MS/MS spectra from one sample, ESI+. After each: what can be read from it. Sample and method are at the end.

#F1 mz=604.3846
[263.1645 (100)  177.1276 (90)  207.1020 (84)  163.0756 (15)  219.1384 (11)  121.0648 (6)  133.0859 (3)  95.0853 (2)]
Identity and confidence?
[M+NH4]+ of C34H50O8, probably Cc1cc(CCC(=O)OCCOCCOCCOC(=O)CCc2cc(C)c(O)c(C(C)(C)C)c2)cc(C(C)(C)C)c1O. RT = 1.9 min.
Peaks:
  m/z 121.0648 C8H9O+
  m/z 163.0756 C10H11O2+
  m/z 177.1276 C12H17O+ (*Cc1cc(C)c(O)c(C(C)(C)C)c1)
  m/z 207.1020 C12H15O3+
  m/z 219.1384 C14H19O2+ (*C(=O)CCc1cc(C)c(O)c(C(C)(C)C)c1)
  m/z 263.1645 C16H23O3+ (*CCOC(=O)CCc1cc(C)c(O)c(C(C)(C)C)c1)
Structure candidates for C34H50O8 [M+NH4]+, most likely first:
  Cc1cc(CCC(=O)OCCOCCOCCOC(=O)CCc2cc(C)c(O)c(C(C)(C)C)c2)cc(C(C)(C)C)c1O: 0.83
  none of these: 0.17

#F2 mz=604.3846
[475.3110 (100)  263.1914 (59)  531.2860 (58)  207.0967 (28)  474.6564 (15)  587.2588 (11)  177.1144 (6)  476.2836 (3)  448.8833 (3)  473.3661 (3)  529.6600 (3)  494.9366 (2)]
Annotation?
The ion is C34H54NO8+. A better scan would help confirm this. RT = 1.9 min

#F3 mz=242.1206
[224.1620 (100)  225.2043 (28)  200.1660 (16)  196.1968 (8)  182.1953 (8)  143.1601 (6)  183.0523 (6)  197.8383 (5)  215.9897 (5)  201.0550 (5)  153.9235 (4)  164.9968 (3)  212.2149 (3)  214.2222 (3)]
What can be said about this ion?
Best ion formula, uncertain: C12H20NO2S+. A better scan would help confirm this. Much of the strong signal is not assigned to this ion. RT = 2.0 min

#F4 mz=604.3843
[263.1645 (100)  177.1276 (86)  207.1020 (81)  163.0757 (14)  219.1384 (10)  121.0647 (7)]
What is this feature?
[M+NH4]+ of C34H50O8, probably Cc1cc(CCC(=O)OCCOCCOCCOC(=O)CCc2cc(C)c(O)c(C(C)(C)C)c2)cc(C(C)(C)C)c1O. Likely class: Benzene and substituted derivatives. RT = 2.1 min.
Peaks:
  m/z 121.0647 C8H9O+
  m/z 163.0757 C10H11O2+
  m/z 177.1276 C12H17O+ (*Cc1cc(C)c(O)c(C(C)(C)C)c1)
  m/z 207.1020 C12H15O3+
  m/z 219.1384 C14H19O2+ (*C(=O)CCc1cc(C)c(O)c(C(C)(C)C)c1)
  m/z 263.1645 C16H23O3+ (*CCOC(=O)CCc1cc(C)c(O)c(C(C)(C)C)c1)
Structure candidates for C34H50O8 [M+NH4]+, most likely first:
  Cc1cc(CCC(=O)OCCOCCOCCOC(=O)CCc2cc(C)c(O)c(C(C)(C)C)c2)cc(C(C)(C)C)c1O: 0.83
  none of these: 0.17

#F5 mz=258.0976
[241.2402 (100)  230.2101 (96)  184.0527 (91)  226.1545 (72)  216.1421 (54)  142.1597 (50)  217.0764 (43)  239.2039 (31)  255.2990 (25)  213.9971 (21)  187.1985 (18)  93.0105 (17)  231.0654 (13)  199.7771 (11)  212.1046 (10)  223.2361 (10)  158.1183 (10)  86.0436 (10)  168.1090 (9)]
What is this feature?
Unknown. RT = 2.1 min

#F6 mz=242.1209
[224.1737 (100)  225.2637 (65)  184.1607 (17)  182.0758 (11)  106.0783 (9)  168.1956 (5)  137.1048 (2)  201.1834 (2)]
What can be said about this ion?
Best ion formula, uncertain: C12H20NO2S+. A better scan would help confirm this. Much of the strong signal is not assigned to this ion. RT = 2.2 min

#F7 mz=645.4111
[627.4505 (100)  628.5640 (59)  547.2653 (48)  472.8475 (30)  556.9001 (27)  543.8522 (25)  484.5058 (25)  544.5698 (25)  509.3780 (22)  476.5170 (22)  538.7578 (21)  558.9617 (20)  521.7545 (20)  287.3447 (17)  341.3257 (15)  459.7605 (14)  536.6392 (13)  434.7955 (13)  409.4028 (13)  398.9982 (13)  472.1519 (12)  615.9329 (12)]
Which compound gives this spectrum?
The ion is C36H57N2O8+. Another ion of the same compound would help confirm this. Much of the strong signal is not assigned to this ion. RT = 2.3 min

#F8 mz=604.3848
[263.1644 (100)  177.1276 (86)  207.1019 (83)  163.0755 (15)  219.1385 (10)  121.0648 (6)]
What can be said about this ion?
[M+NH4]+ of C34H50O8, probably Cc1cc(CCC(=O)OCCOCCOCCOC(=O)CCc2cc(C)c(O)c(C(C)(C)C)c2)cc(C(C)(C)C)c1O. RT = 2.3 min.
Peaks:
  m/z 121.0648 C8H9O+
  m/z 163.0755 C10H11O2+
  m/z 177.1276 C12H17O+ (*Cc1cc(C)c(O)c(C(C)(C)C)c1)
  m/z 207.1019 C12H15O3+
  m/z 219.1385 C14H19O2+ (*C(=O)CCc1cc(C)c(O)c(C(C)(C)C)c1)
  m/z 263.1644 C16H23O3+ (*CCOC(=O)CCc1cc(C)c(O)c(C(C)(C)C)c1)
Structure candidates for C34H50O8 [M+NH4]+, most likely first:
  Cc1cc(CCC(=O)OCCOCCOCCOC(=O)CCc2cc(C)c(O)c(C(C)(C)C)c2)cc(C(C)(C)C)c1O: 0.83
  none of these: 0.17

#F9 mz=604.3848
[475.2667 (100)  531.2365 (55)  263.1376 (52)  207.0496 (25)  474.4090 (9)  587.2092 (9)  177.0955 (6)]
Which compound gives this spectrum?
The ion is C34H54NO8+. A better scan would help confirm this. RT = 2.3 min

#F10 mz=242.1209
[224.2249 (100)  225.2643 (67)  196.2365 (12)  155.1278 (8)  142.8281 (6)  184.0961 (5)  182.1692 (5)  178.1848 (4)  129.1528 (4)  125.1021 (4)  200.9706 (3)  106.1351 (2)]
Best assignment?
Best ion formula, uncertain: C12H20NO2S+. A better scan would help confirm this. Much of the strong signal is not assigned to this ion. RT = 2.4 min

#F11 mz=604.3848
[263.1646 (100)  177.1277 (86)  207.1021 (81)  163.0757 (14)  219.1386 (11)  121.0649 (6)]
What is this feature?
[M+NH4]+ of C34H50O8, probably Cc1cc(CCC(=O)OCCOCCOCCOC(=O)CCc2cc(C)c(O)c(C(C)(C)C)c2)cc(C(C)(C)C)c1O. Likely class: Benzene and substituted derivatives. RT = 2.4 min.
Peaks:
  m/z 121.0649 C8H9O+
  m/z 163.0757 C10H11O2+
  m/z 177.1277 C12H17O+ (*Cc1cc(C)c(O)c(C(C)(C)C)c1)
  m/z 207.1021 C12H15O3+
  m/z 219.1386 C14H19O2+ (*C(=O)CCc1cc(C)c(O)c(C(C)(C)C)c1)
  m/z 263.1646 C16H23O3+ (*CCOC(=O)CCc1cc(C)c(O)c(C(C)(C)C)c1)
Structure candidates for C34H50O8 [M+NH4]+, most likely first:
  Cc1cc(CCC(=O)OCCOCCOCCOC(=O)CCc2cc(C)c(O)c(C(C)(C)C)c2)cc(C(C)(C)C)c1O: 0.83
  none of these: 0.17

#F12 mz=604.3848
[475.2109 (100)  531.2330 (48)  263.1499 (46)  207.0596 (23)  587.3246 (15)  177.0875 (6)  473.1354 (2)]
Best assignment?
The ion is C34H54NO8+. A better scan would help confirm this. Much of the strong signal is not assigned to this ion. RT = 2.4 min

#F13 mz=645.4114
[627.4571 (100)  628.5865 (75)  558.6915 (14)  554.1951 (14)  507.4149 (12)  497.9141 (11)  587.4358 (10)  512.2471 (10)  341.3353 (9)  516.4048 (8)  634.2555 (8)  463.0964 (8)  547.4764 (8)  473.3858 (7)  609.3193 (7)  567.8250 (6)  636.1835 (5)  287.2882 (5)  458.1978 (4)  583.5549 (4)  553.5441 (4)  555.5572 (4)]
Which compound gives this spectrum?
The ion is C36H57N2O8+. Another ion of the same compound would help confirm this. Much of the strong signal is not assigned to this ion. RT = 2.5 min

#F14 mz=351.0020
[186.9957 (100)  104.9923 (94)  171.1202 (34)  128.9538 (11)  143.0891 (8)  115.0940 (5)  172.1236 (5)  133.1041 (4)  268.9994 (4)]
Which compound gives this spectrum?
Likely salt cluster ion: C8H12O8Na5+. A better scan would help confirm this. RT = 2.6 min

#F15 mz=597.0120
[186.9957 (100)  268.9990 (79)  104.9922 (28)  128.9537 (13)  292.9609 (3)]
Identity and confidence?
Likely salt cluster ion: C14H21O14Na8+. RT = 2.6 min

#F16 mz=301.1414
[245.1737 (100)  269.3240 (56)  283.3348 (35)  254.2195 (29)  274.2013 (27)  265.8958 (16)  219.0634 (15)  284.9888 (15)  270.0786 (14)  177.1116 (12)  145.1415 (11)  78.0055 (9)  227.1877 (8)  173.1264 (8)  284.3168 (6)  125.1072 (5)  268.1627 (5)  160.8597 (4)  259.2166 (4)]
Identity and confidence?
The ion is C16H22NaO4+. Another ion of the same compound would help confirm this. Much of the strong signal is not assigned to this ion. RT = 2.7 min

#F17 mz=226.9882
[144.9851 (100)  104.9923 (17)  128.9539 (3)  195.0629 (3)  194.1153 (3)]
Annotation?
Likely salt cluster ion: C4H7O5Na4+. RT = 2.8 min

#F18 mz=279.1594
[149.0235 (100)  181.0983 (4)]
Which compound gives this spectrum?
Likely formula C16H22O4 ([M+H]+, ion C16H23O4+). RT = 2.9 min.
Peaks:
  m/z 149.0235 C8H5O3+
Structure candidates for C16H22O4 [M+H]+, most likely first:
  Dibutyl phthalate, CCCCOC(=O)c1ccccc1C(=O)OCCCC: 0.29
  Diisobutyl phthalate, CC(C)COC(=O)c1ccccc1C(=O)OCC(C)C: 0.05
  Octyl hydrogen phthalate, CCCCCCCCOC(=O)c1ccccc1C(=O)O: 0.05
  none of these: 0.61

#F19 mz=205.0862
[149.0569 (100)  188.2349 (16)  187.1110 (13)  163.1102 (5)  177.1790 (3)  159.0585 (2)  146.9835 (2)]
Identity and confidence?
Reads as siloxane background ion. A better scan would help confirm this. RT = 2.9 min

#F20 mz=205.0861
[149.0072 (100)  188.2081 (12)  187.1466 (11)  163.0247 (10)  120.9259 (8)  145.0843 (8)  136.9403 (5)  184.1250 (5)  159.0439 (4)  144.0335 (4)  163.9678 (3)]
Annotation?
Reads as inorganic or metal-containing ion. A better scan would help confirm this. RT = 3.0 min

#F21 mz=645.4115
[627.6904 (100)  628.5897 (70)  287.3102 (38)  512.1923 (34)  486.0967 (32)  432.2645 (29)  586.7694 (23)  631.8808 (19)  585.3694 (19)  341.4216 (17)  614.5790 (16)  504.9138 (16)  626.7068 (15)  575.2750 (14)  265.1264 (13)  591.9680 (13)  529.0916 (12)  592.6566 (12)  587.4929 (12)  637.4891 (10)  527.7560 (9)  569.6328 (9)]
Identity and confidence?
Best ion formula, uncertain: C36H57N2O8+. Another ion of the same compound would help confirm this. Much of the strong signal is not assigned to this ion. RT = 3.1 min

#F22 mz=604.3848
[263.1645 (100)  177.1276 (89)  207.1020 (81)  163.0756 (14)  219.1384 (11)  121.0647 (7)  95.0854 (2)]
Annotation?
[M+NH4]+ of C34H50O8, probably Cc1cc(CCC(=O)OCCOCCOCCOC(=O)CCc2cc(C)c(O)c(C(C)(C)C)c2)cc(C(C)(C)C)c1O. Likely class: Benzene and substituted derivatives. RT = 3.1 min.
Peaks:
  m/z 121.0647 C8H9O+
  m/z 163.0756 C10H11O2+
  m/z 177.1276 C12H17O+ (*Cc1cc(C)c(O)c(C(C)(C)C)c1)
  m/z 207.1020 C12H15O3+
  m/z 219.1384 C14H19O2+ (*C(=O)CCc1cc(C)c(O)c(C(C)(C)C)c1)
  m/z 263.1645 C16H23O3+ (*CCOC(=O)CCc1cc(C)c(O)c(C(C)(C)C)c1)
Structure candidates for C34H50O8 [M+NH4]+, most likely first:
  Cc1cc(CCC(=O)OCCOCCOCCOC(=O)CCc2cc(C)c(O)c(C(C)(C)C)c2)cc(C(C)(C)C)c1O: 0.83
  none of these: 0.17

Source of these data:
Organism or sample type: Homo sapiens
Instrument: LTQ Orbitrap Velos
Method: positive ion mode lipidomics, LC-MS/MS
Material: cultured cells (lipid extract)
Dose: 30 uM
Time: 72 h
Strain: Huh7 cell line
Dataset: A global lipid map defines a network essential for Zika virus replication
Keywords: lipidomics, Zika virus
